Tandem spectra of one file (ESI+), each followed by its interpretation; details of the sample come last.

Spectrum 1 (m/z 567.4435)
strong (>30%): 378.263 [C22H36NO4+] 266.138 [C14H20NO4+] 248.128 [C14H18NO3+]
medium (5-30%): 379.267 267.142 249.131 202.124 [C13H16NO+]
weak (<5%): 490.384 220.133 [C13H18NO2+]
Annotation: Tentative composition C32H59N2O6+. A better scan would help confirm this. RT = 13.5 min

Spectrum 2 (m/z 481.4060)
strong (>30%): 240.123 [C12H18NO4+] 222.113 [C12H16NO3+]
medium (5-30%): 465.376 464.371 [C28H50NO4+] 352.248 [C20H34NO4+] 334.237 241.126 223.116 194.120
weak (<5%): 353.249 335.241 212.130 176.106 113.132 [C8H17+] 71.085
Annotation: Tentative composition C28H53N2O4+. A better scan would help confirm this. RT = 13.5 min

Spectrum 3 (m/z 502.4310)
strong (>30%): 426.378 425.377 [C30H49O+] 407.363 [C30H47+] 247.206 [C17H27O+]
medium (5-30%): 502.431 468.390 467.381 442.399 [C30H52NO+] 427.358 [C29H47O2+] 408.370 283.238 [C21H31+] 229.195 [C17H25+] 219.210 [C16H27+] 217.194 [C16H25+] 215.177 [C16H23+] 203.180 [C15H23+] 191.181 [C14H23+] 189.163 [C14H21+] 173.133 [C13H17+] 161.131 [C12H17+] 147.117 [C11H15+] 109.101 [C8H13+]
Annotation: Ion C32H56NO3+, likely [M+NH4]+ of C32H52O3; structure open. A better scan would help confirm this. RT = 13.5 min

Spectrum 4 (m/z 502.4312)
strong (>30%): 467.384 [C32H51O2+] 425.374 [C30H49O+] 407.364 [C30H47+] 217.195 [C16H25+]
medium (5-30%): 502.425 [precursor] 468.385 [C31H50NO2+] 442.400 [C30H52NO+] 427.371 426.381 408.370 247.207 [C17H27O+] 229.194 [C17H25+] 207.173 [C14H23O+] 203.181 [C15H23+] 191.180 [C14H23+] 189.163 [C14H21+] 179.143 [C12H19O+] 161.134 149.133 [C11H17+] 135.117 [C10H15+] 109.100 [C8H13+] 95.085 [C7H11+]
Annotation: Ion C32H56NO3+, likely [M+NH4]+ of C32H52O3; structure open. A better scan would help confirm this. RT = 13.5 min

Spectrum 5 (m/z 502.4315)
strong (>30%): 467.386 [C32H51O2+] 426.379 425.376 [C30H49O+] 407.367 [C30H47+] 217.195 [C16H25+] 191.179 [C14H23+]
medium (5-30%): 468.392 442.404 [C30H52NO+] 408.369 247.206 [C17H27O+] 229.195 [C17H25+] 215.180 [C16H23+] 207.174 [C14H23O+] 203.180 [C15H23+] 189.163 [C14H21+] 179.143 [C12H19O+] 175.148 [C13H19+] 163.149 [C12H19+] 161.132 [C12H17+] 149.132 [C11H17+] 123.117 [C9H15+] 109.101 [C8H13+]
Annotation: Ion C32H56NO3+, likely [M+NH4]+ of C32H52O3; structure open. A better scan would help confirm this. RT = 13.5 min

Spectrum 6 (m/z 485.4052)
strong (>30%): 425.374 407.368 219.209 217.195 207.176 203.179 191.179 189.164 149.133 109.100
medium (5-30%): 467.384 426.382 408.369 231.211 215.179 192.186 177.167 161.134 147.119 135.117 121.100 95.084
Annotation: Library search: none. Formula: undetermined. Low-mass fragments fit 149.133 C11H17+, 135.117 C10H15+. RT = 13.6 min

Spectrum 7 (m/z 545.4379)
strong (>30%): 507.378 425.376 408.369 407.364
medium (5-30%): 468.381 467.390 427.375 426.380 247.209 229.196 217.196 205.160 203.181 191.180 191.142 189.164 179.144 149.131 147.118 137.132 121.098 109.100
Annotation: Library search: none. Formula: undetermined. Mass differences fit C6H6 to 467.390. RT = 13.6 min

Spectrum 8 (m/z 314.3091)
strong (>30%): 297.276 [C19H37O2+] 265.251 [C18H33O+] 247.240 [C18H31+] 151.149 [C11H19+] 111.117 [C8H15+]
medium (5-30%): 297.243 266.254 248.244 195.179 167.141 163.154 153.126 [C10H17O+] 149.134 [C11H17+] 135.117 [C10H15+] 129.097 123.115 [C9H15+] 121.101 [C9H13+] 115.078 111.080 [C7H11O+] 107.084 [C8H11+] 97.100 [C7H13+] 83.087
Annotation: A weak lead: FA 18:1 methyl ester, C19H36O2, [M+NH4]+. A better scan would help confirm this. RT = 13.6 min

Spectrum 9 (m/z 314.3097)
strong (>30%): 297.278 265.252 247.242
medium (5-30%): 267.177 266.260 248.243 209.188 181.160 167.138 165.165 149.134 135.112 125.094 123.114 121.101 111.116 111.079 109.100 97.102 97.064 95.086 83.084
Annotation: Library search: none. Formula: undetermined. Low-mass fragments fit 111.116 C8H15+, 97.102 C7H13+, 95.086 C7H11+, 83.084 C6H11+. RT = 13.6 min

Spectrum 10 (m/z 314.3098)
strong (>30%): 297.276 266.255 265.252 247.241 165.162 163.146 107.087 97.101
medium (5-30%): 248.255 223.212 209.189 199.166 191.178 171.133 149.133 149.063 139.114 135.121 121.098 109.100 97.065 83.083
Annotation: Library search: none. Formula: undetermined. Low-mass fragments fit 107.087 C8H11+, 97.101 C7H13+. RT = 13.6 min

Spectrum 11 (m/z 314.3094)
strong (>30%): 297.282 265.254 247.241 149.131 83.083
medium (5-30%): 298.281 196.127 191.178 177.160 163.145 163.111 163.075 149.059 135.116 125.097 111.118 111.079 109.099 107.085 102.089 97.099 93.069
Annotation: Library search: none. Formula: undetermined. Mass differences fit NH3 to 297.282. Low-mass fragments fit 111.118 C8H15+, 97.099 C7H13+. RT = 13.6 min

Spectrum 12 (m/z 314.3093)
strong (>30%): 297.276 [C19H37O2+] 265.252 [C18H33O+] 247.239 [C18H31+]
medium (5-30%): 295.168 265.291 251.235 [C17H31O+] 205.206 181.164 177.165 167.140 163.145 150.125 149.129 147.118 [C11H15+] 135.121 123.114 116.058 109.099 108.092 107.083 97.100 [C7H13+] 97.066 [C6H9O+]
Annotation: A weak lead: FA 18:1 methyl ester, C19H36O2, [M+NH4]+. A better scan would help confirm this. RT = 13.6 min

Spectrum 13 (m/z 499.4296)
strong (>30%): 497.377 467.384 425.379 [C30H49O+] 407.369 [C30H47+]
medium (5-30%): 497.441 441.366 439.320 273.219 [C19H29O+] 257.227 [C19H29+] 247.210 219.172 [C15H23O+] 217.197 215.178 [C16H23+] 203.182 191.180 [C14H23+] 189.167 185.045 163.150 161.133 [C12H17+] 137.132 [C10H17+] 135.117 [C10H15+] 95.089
Annotation: Tentative composition C32H55N2O2+. This ion alone may not settle the call. RT = 13.7 min

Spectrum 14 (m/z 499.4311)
strong (>30%): 441.370 [C30H49O2+] 425.377 [C30H49O+] 217.195 [C16H25+]
medium (5-30%): 497.379 467.389 442.398 440.321 439.321 425.425 423.318 407.372 257.230 255.207 245.232 231.204 [C12H27N2O2+] 205.196 [C15H25+] 179.142 [C12H19O+] 177.163 [C13H21+] 159.121 135.119 121.103 [C9H13+] 88.080
Annotation: Tentative composition C32H55N2O2+. This ion alone may not settle the call. RT = 13.7 min

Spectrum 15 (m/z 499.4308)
strong (>30%): 499.426 [precursor] 497.384 441.370 [C30H49O2+] 425.377 [C30H49O+] 407.368 [C30H47+]
medium (5-30%): 484.397 467.385 442.398 407.410 283.241 [C21H31+] 269.234 245.221 [C13H29N2O2+] 217.193 207.179 203.180 [C15H23+] 201.162 [C15H21+] 191.181 [C14H23+] 189.165 [C14H21+] 165.164 [C12H21+] 161.135 149.139 97.100 [C7H13+]
Annotation: Tentative composition C32H55N2O2+. This ion alone may not settle the call. RT = 13.7 min

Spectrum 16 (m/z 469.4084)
strong (>30%): 469.402 [precursor] 409.381 [C30H49+] 219.210 [C16H27+] 217.195 [C16H25+] 191.180 [C14H23+]
medium (5-30%): 467.388 410.387 407.367 [C30H47+] 220.218 205.196 [C15H25+] 203.180 [C15H23+] 192.183 189.165 [C14H21+] 177.165 [C13H21+] 163.148 [C12H19+] 149.133 [C11H17+] 147.118 [C11H15+] 137.132 [C10H17+] 135.117 [C10H15+] 123.117 [C9H15+] 109.100 [C8H13+] 95.085 [C7H11+]
Annotation: Tentative composition C32H53O2+. Likely class: Prenol lipids. A better scan would help confirm this. RT = 13.8 min

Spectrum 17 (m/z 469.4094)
strong (>30%): 409.381 [C30H49+] 219.211 [C16H27+] 191.180 [C14H23+] 163.148 [C12H19+] 149.133 [C11H17+]
medium (5-30%): 467.384 410.384 408.371 407.367 [C30H47+] 220.215 217.196 [C16H25+] 205.195 [C15H25+] 203.181 [C15H23+] 192.182 189.163 [C14H21+] 187.149 [C14H19+] 161.133 [C12H17+] 135.116 [C10H15+] 123.117 [C9H15+] 121.100 [C9H13+] 109.101 [C8H13+] 95.084 [C7H11+]
Annotation: Ion C32H53O2+, likely [M+H]+ of C32H52O2; structure open. Likely class: Prenol lipids. RT = 13.8 min.
Possible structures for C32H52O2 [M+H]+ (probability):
beta-amyrin acetate, CC(=O)OC1CCC2(C)C(CCC3(C)C2CC=C2C4CC(C)(C)CCC4(C)CCC23C)C1(C)C (0.05)
CC(=O)OC1CCC2(C)C(CCC3(C)C2CC=C2C4C(C)C(C)CCC4(C)CCC23C)C1(C)C (0.05)
something else (0.90)

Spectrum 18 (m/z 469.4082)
strong (>30%): 469.402 [precursor] 467.384 409.380 [C30H49+] 407.365 [C30H47+] 219.211 [C16H27+] 205.194 [C15H25+] 191.179 [C14H23+] 163.149 [C12H19+]
medium (5-30%): 410.385 408.370 229.196 [C17H25+] 217.194 [C16H25+] 203.179 [C15H23+] 201.167 189.163 [C14H21+] 187.147 [C14H19+] 161.133 [C12H17+] 149.132 [C11H17+] 135.116 [C10H15+] 123.116 [C9H15+] 109.101 [C8H13+] 95.087 [C7H11+]
Annotation: Ion C32H53O2+, likely [M+H]+ of C32H52O2; structure open. Likely class: Prenol lipids. RT = 13.8 min.
Possible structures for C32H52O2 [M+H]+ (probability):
beta-amyrin acetate, CC(=O)OC1CCC2(C)C(CCC3(C)C2CC=C2C4CC(C)(C)CCC4(C)CCC23C)C1(C)C (0.05)
CC(=O)OC1CCC2(C)C(CCC3(C)C2CC=C2C4C(C)C(C)CCC4(C)CCC23C)C1(C)C (0.05)
something else (0.90)

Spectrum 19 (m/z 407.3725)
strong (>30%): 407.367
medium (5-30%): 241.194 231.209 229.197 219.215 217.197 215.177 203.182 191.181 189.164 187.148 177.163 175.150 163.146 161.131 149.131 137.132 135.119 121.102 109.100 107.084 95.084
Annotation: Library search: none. Formula: undetermined. Low-mass fragments fit 121.102 C9H13+. RT = 13.9 min

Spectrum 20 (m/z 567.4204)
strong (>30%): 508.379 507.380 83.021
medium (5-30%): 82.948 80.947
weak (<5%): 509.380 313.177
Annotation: Tentative composition C40H55O2+. A better scan would help confirm this. Some main peaks are unassigned, so the spectrum may be mixed. RT = 14.0 min

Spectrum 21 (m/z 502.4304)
strong (>30%): 426.379 425.376 [C30H49O+] 407.368 [C30H47+]
medium (5-30%): 487.329 468.389 467.389 [C32H51O2+] 442.403 [C30H52NO+] 408.371 259.206 [C18H27O+] 257.221 247.207 [C17H27O+] 241.195 [C18H25+] 229.195 [C17H25+] 217.197 [C16H25+] 205.196 [C15H25+] 203.178 [C15H23+] 191.179 [C14H23+] 189.162 [C14H21+] 137.131 [C10H17+] 135.116 [C10H15+] 123.116 [C9H15+] 109.100 [C8H13+]
Annotation: Ion C32H56NO3+, likely [M+NH4]+ of C32H52O3; structure open. A better scan would help confirm this. RT = 14.0 min

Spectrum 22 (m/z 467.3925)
strong (>30%): 467.386 [precursor] 407.367 [C30H47+] 301.215 [C20H29O2+] 289.215 [C19H29O2+] 229.196 [C17H25+] 123.117 [C9H15+]
medium (5-30%): 408.370 317.247 [C21H33O2+] 315.231 [C21H31O2+] 290.218 283.242 [C21H31+] 255.210 [C19H27+] 242.197 241.195 [C18H25+] 230.198 227.177 [C17H23+] 215.179 [C16H23+] 179.179 [C13H23+] 137.130 119.086 [C9H11+] 109.101 [C8H13+] 95.086 [C7H11+]
Annotation: The ion is C32H51O2+. A better scan would help confirm this. RT = 14.1 min

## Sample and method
Organism or sample type: Euphorbia abdelkuri
Mass spectrometer: Maxis II q-TOF
Preparation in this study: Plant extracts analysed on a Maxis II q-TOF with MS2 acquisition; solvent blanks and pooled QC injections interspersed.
Dataset: Various plant parts
Keywords: Euphorbia, LC-MS
MassIVE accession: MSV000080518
